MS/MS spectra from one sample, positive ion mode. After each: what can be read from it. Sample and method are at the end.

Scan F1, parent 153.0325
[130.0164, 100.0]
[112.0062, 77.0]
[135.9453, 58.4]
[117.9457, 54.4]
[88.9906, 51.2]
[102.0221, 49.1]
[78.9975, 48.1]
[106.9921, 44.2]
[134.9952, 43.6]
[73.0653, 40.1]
Mass differences fit C2H6O to 106.9921. Small ions: 73.0653 C4H9O+. Formula: undetermined. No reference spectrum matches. Eluted at 66 s.

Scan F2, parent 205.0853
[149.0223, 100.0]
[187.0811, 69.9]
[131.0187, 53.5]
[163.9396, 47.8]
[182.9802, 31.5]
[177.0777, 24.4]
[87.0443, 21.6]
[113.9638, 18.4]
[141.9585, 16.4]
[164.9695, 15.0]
Best ion formula, uncertain: C12H13O3+. Much of the strong signal is not assigned to this ion. Eluted at 66 s.

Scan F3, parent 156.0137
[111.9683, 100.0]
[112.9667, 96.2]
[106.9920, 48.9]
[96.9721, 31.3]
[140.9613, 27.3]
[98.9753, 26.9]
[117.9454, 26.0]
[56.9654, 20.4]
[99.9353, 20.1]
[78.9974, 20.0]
Likely inorganic or metal-containing ion. Eluted at 66 s.

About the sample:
Listed for the study as a whole: Bacteria, Fungi
MS platform: Q Exactive Plus
Material: building material coupon swab
Setting: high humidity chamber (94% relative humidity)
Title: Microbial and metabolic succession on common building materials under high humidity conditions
